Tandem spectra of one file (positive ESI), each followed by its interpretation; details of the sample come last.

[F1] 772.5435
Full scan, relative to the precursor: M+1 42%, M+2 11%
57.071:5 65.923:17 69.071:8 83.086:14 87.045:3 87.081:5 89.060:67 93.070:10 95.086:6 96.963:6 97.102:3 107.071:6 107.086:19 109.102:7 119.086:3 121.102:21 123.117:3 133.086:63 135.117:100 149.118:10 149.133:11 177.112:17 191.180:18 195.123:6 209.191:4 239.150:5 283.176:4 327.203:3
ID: Ion formula probably C38H78NO14+. The call may need more than this one scan. tR 14 s. CE 27.5.

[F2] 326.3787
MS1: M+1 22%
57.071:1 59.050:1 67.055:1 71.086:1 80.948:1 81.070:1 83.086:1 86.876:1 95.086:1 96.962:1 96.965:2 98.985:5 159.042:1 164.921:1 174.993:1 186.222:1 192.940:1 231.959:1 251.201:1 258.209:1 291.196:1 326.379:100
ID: Ion formula probably C22H48N+. This scan alone may not settle the call. tR 15 s. CE 27.5.

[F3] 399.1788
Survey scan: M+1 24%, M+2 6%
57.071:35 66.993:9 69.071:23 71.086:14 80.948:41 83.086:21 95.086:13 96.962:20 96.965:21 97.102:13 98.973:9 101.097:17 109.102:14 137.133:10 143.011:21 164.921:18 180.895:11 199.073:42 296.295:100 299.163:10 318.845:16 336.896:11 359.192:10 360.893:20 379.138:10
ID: Ion formula C18H32KO7+; adduct and structure open. Another ion of the same compound would help confirm this. Much of the strong signal is not assigned to this ion. tR 15 s. CE 27.5.

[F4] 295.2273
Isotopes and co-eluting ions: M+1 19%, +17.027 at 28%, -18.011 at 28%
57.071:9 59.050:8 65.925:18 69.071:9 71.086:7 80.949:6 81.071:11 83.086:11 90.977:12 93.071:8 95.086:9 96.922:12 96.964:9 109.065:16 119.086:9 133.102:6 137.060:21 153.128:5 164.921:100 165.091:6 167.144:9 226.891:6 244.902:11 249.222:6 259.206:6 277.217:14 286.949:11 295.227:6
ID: Mass differences fit H2O to 277.217. Ion C18H31O3+, likely [M+H]+ of C18H30O3; structure open. Much of the strong signal is not assigned to this ion. tR 15 s. CE 27.5.

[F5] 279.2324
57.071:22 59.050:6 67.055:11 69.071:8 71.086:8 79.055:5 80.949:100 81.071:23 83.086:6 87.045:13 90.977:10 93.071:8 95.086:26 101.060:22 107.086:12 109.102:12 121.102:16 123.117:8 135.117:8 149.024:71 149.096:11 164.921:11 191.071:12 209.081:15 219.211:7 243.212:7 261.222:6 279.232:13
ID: Ion formula C18H31O2+; adduct and structure open. Much of the strong signal is not assigned to this ion. The spectrum may be mixed. tR 16 s. CE 27.5.

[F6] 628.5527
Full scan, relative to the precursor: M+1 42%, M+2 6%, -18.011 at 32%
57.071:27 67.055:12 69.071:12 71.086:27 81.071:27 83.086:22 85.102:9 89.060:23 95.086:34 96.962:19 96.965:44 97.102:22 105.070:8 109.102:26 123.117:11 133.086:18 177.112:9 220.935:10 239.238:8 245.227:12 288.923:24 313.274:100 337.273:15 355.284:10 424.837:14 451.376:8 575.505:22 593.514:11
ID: Ion formula probably C37H74NO6+. tR 16 s. CE 27.5.

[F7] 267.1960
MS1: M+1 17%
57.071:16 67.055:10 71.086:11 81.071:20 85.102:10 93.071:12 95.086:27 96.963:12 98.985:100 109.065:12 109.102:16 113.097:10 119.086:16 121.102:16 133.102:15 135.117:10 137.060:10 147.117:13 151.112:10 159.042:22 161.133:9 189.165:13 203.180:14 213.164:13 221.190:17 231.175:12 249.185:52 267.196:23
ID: Mass differences fit H2O to 249.185, CH2O2 to 221.190, 3 H2O to 213.164, CH2O2 + H2O to 203.180. Ion formula C16H27O3+; adduct and structure open. tR 17 s. CE 27.5.

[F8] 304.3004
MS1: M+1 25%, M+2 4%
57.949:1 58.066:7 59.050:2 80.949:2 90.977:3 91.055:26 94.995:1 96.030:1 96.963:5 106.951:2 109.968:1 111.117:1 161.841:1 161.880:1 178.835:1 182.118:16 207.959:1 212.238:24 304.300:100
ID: Tentatively Benzododecinium, CCCCCCCCCCCC[N+](C)(C)Cc1ccccc1 or a related isomer (C21H38N, [M]+). The call may need more than this one scan. tR 17 s. CE 27.5.
Structure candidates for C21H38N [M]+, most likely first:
- Benzododecinium, CCCCCCCCCCCC[N+](C)(C)Cc1ccccc1, p=0.60
- none of these, p=0.40

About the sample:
Organism: Homo sapiens
Instrument: Thermo Q Exactive Orbitrap
Preparation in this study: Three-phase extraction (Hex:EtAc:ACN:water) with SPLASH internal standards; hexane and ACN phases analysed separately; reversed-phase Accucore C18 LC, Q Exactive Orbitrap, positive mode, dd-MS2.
Sample metadata: extract: hexane phase (neutral lipids); material: adipose tissue; clinical group: healthy; sample source: Abdominal WAT; chromatography: Reversed phase; Thermo Accucore C18 (150 x 2.1mm,2.6um)
Data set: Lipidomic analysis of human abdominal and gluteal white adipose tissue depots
